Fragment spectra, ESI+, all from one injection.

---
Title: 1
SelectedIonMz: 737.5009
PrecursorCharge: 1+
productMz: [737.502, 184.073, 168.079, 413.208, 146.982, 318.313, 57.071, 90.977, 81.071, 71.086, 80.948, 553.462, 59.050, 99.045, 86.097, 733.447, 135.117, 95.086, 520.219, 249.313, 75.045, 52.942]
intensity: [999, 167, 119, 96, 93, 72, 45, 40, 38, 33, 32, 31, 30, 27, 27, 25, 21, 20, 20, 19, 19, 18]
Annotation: By mass alone: 135.117 C10H15+, 99.045 C5H7O2+, 95.086 C7H11+, 86.097 C5H12N+, 71.086 C5H11+. Retention 3640 s.

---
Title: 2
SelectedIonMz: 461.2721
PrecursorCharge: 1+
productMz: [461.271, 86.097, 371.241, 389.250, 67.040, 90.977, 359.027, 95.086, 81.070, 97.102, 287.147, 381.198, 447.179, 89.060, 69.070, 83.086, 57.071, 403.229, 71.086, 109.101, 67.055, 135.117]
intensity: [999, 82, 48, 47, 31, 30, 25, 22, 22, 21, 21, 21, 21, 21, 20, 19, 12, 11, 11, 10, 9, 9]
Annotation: By mass alone: 135.117 C10H15+, 109.101 C8H13+, 97.102 C7H13+, 95.086 C7H11+, 89.060 C4H9O2+, 86.097 C5H12N+, 83.086 C6H11+, 81.070 C6H9+, 71.086 C5H11+, 69.070 C5H9+, 67.055 C5H7+. Retention 3647 s.

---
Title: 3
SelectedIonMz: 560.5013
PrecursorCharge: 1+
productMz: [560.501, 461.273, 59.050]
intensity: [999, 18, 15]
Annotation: Composition C34H67NNaO3+; not identified further. Another ion of the same compound would help confirm this. Retention 3625 s.

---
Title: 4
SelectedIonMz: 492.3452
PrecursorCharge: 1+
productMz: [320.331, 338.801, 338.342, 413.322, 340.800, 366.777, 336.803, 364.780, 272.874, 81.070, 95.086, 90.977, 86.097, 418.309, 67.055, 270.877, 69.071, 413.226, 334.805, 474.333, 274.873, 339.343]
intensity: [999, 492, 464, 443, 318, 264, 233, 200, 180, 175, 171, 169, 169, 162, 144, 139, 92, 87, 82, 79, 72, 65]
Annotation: Composition C25H51NO6P+; not identified further. Retention 3661 s.

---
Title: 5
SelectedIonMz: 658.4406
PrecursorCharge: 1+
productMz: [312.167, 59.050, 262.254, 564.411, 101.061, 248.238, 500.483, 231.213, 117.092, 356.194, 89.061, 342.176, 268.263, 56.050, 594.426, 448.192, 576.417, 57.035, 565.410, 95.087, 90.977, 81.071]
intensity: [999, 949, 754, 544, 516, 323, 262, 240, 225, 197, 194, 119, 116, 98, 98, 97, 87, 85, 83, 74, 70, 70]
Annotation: By mass alone: 117.092 C6H13O2+, 101.061 C5H9O2+, 81.071 C6H9+. Retention 3652 s.

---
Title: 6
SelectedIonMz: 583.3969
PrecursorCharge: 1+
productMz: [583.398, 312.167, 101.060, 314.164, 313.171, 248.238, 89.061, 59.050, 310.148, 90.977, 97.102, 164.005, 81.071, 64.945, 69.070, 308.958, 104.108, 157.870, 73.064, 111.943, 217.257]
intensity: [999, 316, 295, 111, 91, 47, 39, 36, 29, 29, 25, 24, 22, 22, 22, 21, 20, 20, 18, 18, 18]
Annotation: By mass alone: 101.060 C5H9O2+, 97.102 C7H13+, 69.070 C5H9+, 59.050 C3H7O+. Retention 3627 s.

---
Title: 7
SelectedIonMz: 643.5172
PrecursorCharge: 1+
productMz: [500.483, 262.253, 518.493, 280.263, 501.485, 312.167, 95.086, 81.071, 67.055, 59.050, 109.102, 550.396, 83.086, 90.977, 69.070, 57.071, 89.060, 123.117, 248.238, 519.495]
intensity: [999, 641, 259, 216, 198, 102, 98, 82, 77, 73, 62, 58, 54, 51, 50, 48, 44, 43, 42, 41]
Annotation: [M+H]+ of C36H71N2O5P; a weak lead is CCCCCCCCCC=CCCC=CC(O)C(COP(=O)(O)CCN)NC(=O)CCCCCCCCCCCCCCC or something close to it. Class: Sphingolipids. Confidence 0.52. Retention 3638 s.
Candidates for C36H71N2O5P [M+H]+, with the chance of each: CCCCCCCCCC=CCCC=CC(O)C(COP(=O)(O)CCN)NC(=O)CCCCCCCCCCCCCCC (0.28); something else (0.72)
Annotated peaks: 57.071 = C4H9+; 59.050 = C3H7O+; 67.055 = C5H7+; 69.070 = C5H9+; 81.071 = C6H9+; 83.086 = C6H11+; 95.086 = C7H11+; 109.102 = C8H13+; 123.117 = C9H15+; 248.238 = C17H30N+; 262.253 = C18H32N+; 500.483 = C34H62NO+; 518.493 = C34H64NO2+

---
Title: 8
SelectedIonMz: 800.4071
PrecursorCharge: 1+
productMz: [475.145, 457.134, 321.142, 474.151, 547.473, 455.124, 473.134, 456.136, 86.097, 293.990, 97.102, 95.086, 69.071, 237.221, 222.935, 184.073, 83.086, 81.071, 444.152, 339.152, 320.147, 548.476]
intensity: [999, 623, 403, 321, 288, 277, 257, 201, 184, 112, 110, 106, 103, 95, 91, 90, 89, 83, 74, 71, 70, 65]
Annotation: By mass alone: 97.102 C7H13+, 95.086 C7H11+, 86.097 C5H12N+, 83.086 C6H11+, 81.071 C6H9+. Retention 3671 s.

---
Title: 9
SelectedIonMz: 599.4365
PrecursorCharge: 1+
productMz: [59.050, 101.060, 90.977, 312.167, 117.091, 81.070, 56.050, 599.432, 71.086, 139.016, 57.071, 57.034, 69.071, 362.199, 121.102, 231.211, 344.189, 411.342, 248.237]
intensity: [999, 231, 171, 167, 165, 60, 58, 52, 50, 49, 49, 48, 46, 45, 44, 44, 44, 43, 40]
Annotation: Ion C30H63O11+, likely [M+H]+ of C30H62O11; structure open. Confidence 0.73. Retention 3646 s.
Candidates for C30H62O11 [M+H]+, with the chance of each: PPG (10), CC(O)COC(C)COC(C)COC(C)COC(C)COC(C)COC(C)COC(C)COC(C)COC(C)CO (0.20); something else (0.80)
Annotated peaks: 57.034 = C3H5O+; 57.071 = C4H9+; 59.050 = C3H7O+; 69.071 = C5H9+; 71.086 = C5H11+; 81.070 = C6H9+; 101.060 = C5H9O2+; 117.091 = C6H13O2+; 121.102 = C9H13+; 231.211 = C17H27+; 599.432 = C30H63O11+ (precursor)

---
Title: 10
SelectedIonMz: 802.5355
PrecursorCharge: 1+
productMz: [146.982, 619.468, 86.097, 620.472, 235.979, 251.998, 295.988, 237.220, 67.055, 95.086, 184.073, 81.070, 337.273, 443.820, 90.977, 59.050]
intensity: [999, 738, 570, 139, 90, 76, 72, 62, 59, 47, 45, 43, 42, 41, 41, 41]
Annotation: Best ion formula, uncertain: C44H78NNaO8P+. Class: Glycerophospholipids. Confidence 0.78. Retention 3621 s.
Annotated peaks: 59.050 = C3H7O+; 67.055 = C5H7+; 81.070 = C6H9+; 86.097 = C5H12N+; 95.086 = C7H11+; 146.982 = C2H5NaO4P+; 237.220 = C14H30NaO+; 337.273 = C19H38NaO3+; 619.468 = C32H69NaO7P+

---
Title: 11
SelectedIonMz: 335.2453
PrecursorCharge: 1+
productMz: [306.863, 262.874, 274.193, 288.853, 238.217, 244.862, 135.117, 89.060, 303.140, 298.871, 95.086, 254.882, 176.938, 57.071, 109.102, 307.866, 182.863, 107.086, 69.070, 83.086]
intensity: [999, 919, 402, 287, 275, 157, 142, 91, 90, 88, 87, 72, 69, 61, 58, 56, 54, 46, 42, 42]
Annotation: By mass alone: 135.117 C10H15+, 109.102 C8H13+, 95.086 C7H11+, 89.060 C4H9O2+. Retention 3637 s.

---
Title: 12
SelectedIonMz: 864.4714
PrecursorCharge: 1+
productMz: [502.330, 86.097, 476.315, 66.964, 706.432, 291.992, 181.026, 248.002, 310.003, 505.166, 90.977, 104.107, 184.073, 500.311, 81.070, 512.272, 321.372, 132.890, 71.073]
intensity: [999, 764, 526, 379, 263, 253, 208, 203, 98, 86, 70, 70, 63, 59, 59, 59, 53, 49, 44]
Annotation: By mass alone: 104.107 C5H14NO+, 86.097 C5H12N+, 81.070 C6H9+. Retention 3667 s.

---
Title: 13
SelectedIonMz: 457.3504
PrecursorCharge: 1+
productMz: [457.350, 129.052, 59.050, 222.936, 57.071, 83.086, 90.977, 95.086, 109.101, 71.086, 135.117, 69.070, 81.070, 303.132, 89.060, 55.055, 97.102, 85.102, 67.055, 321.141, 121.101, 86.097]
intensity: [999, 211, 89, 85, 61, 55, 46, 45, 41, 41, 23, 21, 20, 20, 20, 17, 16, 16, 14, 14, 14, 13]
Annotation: By mass alone: 135.117 C10H15+, 121.101 C9H13+, 109.101 C8H13+, 97.102 C7H13+, 95.086 C7H11+, 89.060 C4H9O2+, 86.097 C5H12N+, 85.102 C6H13+, 83.086 C6H11+, 81.070 C6H9+, 71.086 C5H11+, 69.070 C5H9+. Retention 3636 s.

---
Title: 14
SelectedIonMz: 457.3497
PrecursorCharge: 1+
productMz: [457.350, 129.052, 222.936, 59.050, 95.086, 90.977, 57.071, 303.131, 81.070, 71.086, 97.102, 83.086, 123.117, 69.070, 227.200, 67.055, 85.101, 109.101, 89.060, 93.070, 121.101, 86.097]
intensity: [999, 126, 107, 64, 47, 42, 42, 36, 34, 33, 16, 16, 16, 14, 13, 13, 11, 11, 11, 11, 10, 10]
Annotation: By mass alone: 123.117 C9H15+, 121.101 C9H13+, 109.101 C8H13+, 97.102 C7H13+, 95.086 C7H11+, 93.070 C7H9+, 89.060 C4H9O2+, 86.097 C5H12N+, 85.101 C6H13+, 83.086 C6H11+, 81.070 C6H9+, 71.086 C5H11+, 69.070 C5H9+, 67.055 C5H7+. Retention 3662 s.

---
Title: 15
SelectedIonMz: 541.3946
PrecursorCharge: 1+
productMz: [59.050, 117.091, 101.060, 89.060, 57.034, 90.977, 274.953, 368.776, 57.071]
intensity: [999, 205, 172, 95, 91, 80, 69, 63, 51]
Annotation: Likely PPG (9), CC(O)COC(C)COC(C)COC(C)COC(C)COC(C)COC(C)COC(C)COC(C)CO or a close isomer (C27H56O10, [M+H]+). Class: Organooxygen compounds. Confidence 0.80. Retention 3624 s.
Candidates for C27H56O10 [M+H]+, with the chance of each: PPG (9), CC(O)COC(C)COC(C)COC(C)COC(C)COC(C)COC(C)COC(C)COC(C)CO (0.36); something else (0.64)
Annotated peaks: 57.034 = C3H5O+; 57.071 = C4H9+; 59.050 = C3H7O+; 89.060 = C4H9O2+; 101.060 = C5H9O2+; 117.091 = C6H13O2+

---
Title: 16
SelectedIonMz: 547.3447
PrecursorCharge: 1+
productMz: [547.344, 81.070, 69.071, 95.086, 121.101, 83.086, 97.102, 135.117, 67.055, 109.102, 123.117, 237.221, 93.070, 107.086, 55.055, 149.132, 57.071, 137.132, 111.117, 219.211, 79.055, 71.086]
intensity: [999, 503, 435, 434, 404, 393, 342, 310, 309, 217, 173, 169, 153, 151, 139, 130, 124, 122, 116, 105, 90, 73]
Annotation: By mass alone: 149.132 C11H17+, 137.132 C10H17+, 135.117 C10H15+, 123.117 C9H15+, 121.101 C9H13+, 111.117 C8H15+, 109.102 C8H13+, 107.086 C8H11+, 97.102 C7H13+, 95.086 C7H11+, 93.070 C7H9+, 83.086 C6H11+, 81.070 C6H9+, 79.055 C6H7+, 71.086 C5H11+, 69.071 C5H9+, 67.055 C5H7+. Tentative formulas, best first: C32H51O5S+ (92% of fragment height). Retention 3650 s.

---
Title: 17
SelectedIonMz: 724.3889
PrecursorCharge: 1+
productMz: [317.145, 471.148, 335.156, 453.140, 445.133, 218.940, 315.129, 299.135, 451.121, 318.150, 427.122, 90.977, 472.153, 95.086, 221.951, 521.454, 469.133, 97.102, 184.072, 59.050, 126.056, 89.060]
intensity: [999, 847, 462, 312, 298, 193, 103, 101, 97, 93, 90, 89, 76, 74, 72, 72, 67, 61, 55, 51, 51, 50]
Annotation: By mass alone: 126.056 C6H8NO2+, 97.102 C7H13+, 95.086 C7H11+, 89.060 C4H9O2+, 59.050 C3H7O+. Retention 3668 s.

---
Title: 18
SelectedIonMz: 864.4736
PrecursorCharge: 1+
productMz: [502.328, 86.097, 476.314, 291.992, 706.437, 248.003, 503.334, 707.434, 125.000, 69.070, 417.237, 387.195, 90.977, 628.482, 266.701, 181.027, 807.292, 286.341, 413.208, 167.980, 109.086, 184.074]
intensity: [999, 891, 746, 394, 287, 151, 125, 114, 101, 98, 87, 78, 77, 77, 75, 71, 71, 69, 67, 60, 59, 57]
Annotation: By mass alone: 86.097 C5H12N+, 69.070 C5H9+. Retention 3640 s.

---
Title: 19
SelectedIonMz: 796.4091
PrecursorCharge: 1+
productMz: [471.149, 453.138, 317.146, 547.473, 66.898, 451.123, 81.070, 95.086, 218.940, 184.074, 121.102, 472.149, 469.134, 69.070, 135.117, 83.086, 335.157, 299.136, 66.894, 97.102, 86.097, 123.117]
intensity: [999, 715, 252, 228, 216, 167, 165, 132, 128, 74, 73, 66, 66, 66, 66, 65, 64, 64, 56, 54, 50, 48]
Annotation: By mass alone: 135.117 C10H15+, 121.102 C9H13+, 97.102 C7H13+, 95.086 C7H11+, 83.086 C6H11+, 81.070 C6H9+, 69.070 C5H9+. Retention 3628 s.

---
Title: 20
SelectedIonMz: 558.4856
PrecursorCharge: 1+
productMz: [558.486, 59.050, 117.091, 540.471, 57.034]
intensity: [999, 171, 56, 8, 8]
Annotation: Likely the lipid Cer 34:2;O2 (C34H65NO3, [M+Na]+). Another ion of the same compound would help confirm this. Confidence 0.88. Retention 3664 s.
Annotated peaks: 57.034 = C3H5O+; 59.050 = C3H7O+; 117.091 = C6H13O2+; 558.486 = C34H65NNaO3+ (precursor)

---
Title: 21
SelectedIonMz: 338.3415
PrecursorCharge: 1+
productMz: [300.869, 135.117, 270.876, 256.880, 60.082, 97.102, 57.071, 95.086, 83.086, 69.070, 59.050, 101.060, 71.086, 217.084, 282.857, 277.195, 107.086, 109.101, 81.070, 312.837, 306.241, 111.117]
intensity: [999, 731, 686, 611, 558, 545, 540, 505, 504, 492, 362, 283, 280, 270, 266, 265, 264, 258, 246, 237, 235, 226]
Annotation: Composition C22H44NO+; not identified further. May be an in-source fragment. Confidence 0.99. Retention 3657 s.
Annotated peaks: 57.071 = C4H9+; 59.050 = C3H7O+; 60.082 = C3H10N+; 69.070 = C5H9+; 71.086 = C5H11+; 81.070 = C6H9+; 83.086 = C6H11+; 95.086 = C7H11+; 97.102 = C7H13+; 107.086 = C8H11+; 109.101 = C8H13+; 111.117 = C8H15+; 135.117 = C10H15+

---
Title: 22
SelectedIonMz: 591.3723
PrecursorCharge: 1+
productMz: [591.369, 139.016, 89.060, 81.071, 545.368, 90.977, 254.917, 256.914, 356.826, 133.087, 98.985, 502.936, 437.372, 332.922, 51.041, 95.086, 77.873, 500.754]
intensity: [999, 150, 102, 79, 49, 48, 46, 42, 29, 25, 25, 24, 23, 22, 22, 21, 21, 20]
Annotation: Precursor loses CH2O2 to 545.368. By mass alone: 95.086 C7H11+, 89.060 C4H9O2+, 81.071 C6H9+. Retention 3663 s.

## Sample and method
Organism: Bathymodiolus puteoserpentis
Instrument: Q Exactive
Preparation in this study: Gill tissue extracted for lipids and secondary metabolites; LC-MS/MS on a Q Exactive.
Material: gill tissue
Dataset: Bathymodiolus comp
Keywords: metabolomics
